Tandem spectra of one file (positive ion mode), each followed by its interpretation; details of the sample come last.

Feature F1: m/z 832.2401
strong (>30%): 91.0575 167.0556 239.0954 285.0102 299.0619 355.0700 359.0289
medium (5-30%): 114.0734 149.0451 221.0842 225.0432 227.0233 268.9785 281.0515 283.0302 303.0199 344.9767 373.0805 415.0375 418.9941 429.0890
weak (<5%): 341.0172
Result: Reads as siloxane background ion. Observed at 725 s.

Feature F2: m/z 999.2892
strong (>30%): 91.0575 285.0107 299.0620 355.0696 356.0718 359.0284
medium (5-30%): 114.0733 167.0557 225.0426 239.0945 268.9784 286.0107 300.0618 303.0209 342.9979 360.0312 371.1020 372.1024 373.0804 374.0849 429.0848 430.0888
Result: Reads as siloxane background ion. Observed at 726 s.

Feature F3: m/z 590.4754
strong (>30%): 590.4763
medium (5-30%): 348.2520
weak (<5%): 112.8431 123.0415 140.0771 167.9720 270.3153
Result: [M+Na]+ of C34H65NO5; a weak lead is CC(C)CCCCCCCCCCCC(=O)OC(CCCCCCCCCCCC(C)C)CC(=O)NCC(=O)O or something close to it. Class: Carboxylic acids and derivatives. This ion alone may not settle the call. Observed at 727 s.
Annotated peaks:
  590.4763 = precursor
  348.2520 = C19H35NNaO3+
  270.3153 = C18H40N+
  123.0415 = C5H8NaO2+

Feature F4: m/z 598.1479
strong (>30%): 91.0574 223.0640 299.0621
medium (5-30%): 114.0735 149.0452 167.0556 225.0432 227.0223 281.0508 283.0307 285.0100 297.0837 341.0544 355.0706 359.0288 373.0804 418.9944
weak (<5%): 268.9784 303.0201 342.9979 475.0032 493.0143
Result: Reads as siloxane background ion. Observed at 731 s.

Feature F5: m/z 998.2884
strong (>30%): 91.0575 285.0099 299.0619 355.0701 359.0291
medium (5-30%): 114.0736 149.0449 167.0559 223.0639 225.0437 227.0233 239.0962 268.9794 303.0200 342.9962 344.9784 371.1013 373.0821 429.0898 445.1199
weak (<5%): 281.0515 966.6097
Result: Reads as siloxane background ion. Observed at 734 s.

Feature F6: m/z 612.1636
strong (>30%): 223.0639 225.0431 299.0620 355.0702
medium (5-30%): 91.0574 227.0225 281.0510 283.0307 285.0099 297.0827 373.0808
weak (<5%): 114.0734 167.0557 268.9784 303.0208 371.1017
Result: Reads as siloxane background ion. Observed at 744 s.

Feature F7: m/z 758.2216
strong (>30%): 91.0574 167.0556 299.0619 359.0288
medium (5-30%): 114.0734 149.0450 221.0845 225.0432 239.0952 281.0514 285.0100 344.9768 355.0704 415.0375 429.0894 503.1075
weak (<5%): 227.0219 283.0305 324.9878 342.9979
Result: Reads as siloxane background ion. Observed at 745 s.

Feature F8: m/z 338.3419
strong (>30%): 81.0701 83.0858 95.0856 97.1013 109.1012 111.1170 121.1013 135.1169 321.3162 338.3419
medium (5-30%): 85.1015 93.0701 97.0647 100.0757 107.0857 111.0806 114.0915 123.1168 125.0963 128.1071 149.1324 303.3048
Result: C22H44NO+; most likely C22H43NO as [M+H]+. No structure assigned. Class: Fatty Acyls. Observed at 749 s.
Annotated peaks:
  338.3419 = precursor
  321.3162 = C22H41O+ (NH3 lost)
  303.3048 = C22H39+ (H2O + NH3 lost)
  149.1324 = C11H17+
  135.1169 = C10H15+
  128.1071 = C7H14NO+
  125.0963 = C8H13O+
  123.1168 = C9H15+
  121.1013 = C9H13+
  114.0915 = C6H12NO+
  111.1170 = C8H15+
  111.0806 = C7H11O+
  109.1012 = C8H13+
  107.0857 = C8H11+
  100.0757 = C5H10NO+
  97.1013 = C7H13+
  97.0647 = C6H9O+
  95.0856 = C7H11+
  93.0701 = C7H9+
  85.1015 = C6H13+
  83.0858 = C6H11+
  81.0701 = C6H9+

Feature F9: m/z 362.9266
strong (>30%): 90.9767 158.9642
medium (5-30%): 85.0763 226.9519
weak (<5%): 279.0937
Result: Reads as salt cluster ion (C5H5O10Na6+). Observed at 749 s.

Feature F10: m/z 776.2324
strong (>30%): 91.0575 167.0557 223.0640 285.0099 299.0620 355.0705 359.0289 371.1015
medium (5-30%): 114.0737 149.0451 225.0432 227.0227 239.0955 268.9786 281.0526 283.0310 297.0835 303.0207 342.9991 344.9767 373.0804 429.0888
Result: Reads as siloxane background ion. Observed at 757 s.

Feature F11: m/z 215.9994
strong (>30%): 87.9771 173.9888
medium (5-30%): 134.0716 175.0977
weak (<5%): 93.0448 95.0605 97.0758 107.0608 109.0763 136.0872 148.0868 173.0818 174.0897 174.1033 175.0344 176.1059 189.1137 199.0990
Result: Mass differences fit C2H2O to 173.9888. No confident formula. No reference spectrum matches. Observed at 763 s.

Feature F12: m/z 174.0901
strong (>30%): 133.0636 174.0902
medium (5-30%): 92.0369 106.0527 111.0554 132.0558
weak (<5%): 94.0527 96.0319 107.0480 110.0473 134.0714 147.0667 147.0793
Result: No confident formula. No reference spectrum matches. Observed at 766 s.

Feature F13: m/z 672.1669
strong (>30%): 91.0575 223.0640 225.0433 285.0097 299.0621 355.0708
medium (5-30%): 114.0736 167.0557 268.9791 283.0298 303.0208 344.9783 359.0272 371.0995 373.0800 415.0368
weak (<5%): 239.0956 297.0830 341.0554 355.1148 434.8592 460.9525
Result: Reads as siloxane background ion. Observed at 773 s.

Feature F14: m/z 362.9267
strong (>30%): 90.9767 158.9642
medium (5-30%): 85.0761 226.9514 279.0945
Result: Reads as salt cluster ion (C5H5O10Na6+). Observed at 773 s.

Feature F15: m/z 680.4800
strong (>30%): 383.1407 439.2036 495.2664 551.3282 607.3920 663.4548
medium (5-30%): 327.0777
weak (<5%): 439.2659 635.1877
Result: [M+NH4]+ of C42H63O4P, probably Tris(2,4-di-tert-butylphenyl)phosphate, CC(C)(C)c1ccc(OP(=O)(Oc2ccc(C(C)(C)C)cc2C(C)(C)C)Oc2ccc(C(C)(C)C)cc2C(C)(C)C)c(C(C)(C)C)c1. Class: Organic phosphoric acids and derivatives. Observed at 779 s.
Candidates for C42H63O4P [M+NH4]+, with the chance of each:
  0.84 Tris(2,4-di-tert-butylphenyl)phosphate, CC(C)(C)c1ccc(OP(=O)(Oc2ccc(C(C)(C)C)cc2C(C)(C)C)Oc2ccc(C(C)(C)C)cc2C(C)(C)C)c(C(C)(C)C)c1
  0.16 other
Annotated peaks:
  663.4548 = C42H64O4P+ (NH3 lost)
  607.3920 = C38H56O4P+ (C4H11N lost)
  551.3282 = C34H48O4P+
  495.2664 = C30H40O4P+
  439.2036 = C26H32O4P+
  383.1407 = C22H24O4P+
  327.0777 = C18H16O4P+

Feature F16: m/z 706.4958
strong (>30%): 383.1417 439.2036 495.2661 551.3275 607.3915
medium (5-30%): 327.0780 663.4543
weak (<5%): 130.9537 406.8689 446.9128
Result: Tentative formulas, best first: C44H69NO4P+, score 0.19. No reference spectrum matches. Observed at 780 s.

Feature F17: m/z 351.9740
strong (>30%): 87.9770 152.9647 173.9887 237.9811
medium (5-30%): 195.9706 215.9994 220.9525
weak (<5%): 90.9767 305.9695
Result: Reads as inorganic or metal-containing ion. Observed at 781 s.

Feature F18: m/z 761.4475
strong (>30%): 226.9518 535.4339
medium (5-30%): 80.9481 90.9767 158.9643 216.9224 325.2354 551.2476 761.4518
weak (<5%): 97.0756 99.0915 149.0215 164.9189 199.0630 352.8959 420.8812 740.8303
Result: Tentatively the lipid SQDG 28:0 (C37H70O12S, [M+Na]+). This scan alone may not settle the call. Observed at 785 s.
Annotated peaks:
  761.4518 = precursor
  535.4339 = C31H60NaO5+
  325.2354 = C17H34NaO4+

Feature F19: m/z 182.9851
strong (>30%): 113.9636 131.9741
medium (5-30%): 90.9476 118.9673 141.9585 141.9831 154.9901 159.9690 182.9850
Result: Reads as inorganic or metal-containing ion. Observed at 786 s.

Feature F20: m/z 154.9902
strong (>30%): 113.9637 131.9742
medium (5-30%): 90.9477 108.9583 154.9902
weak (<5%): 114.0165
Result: Reads as inorganic or metal-containing ion. Observed at 786 s.

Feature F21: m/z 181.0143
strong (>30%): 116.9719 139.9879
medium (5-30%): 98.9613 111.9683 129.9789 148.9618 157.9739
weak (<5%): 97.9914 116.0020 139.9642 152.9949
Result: Reads as inorganic or metal-containing ion. Observed at 787 s.

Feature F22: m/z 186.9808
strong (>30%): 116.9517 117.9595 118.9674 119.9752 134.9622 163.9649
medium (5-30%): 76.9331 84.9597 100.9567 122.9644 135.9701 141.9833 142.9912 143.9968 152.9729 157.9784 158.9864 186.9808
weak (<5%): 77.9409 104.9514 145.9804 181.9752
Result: Reads as inorganic or metal-containing ion. Observed at 787 s.

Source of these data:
Acquired on: Q Exactive
Run type: blank
Method: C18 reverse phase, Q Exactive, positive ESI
Data set: Lab ETNP 2017 and 2018
Tags: DOM, marine metabolomes
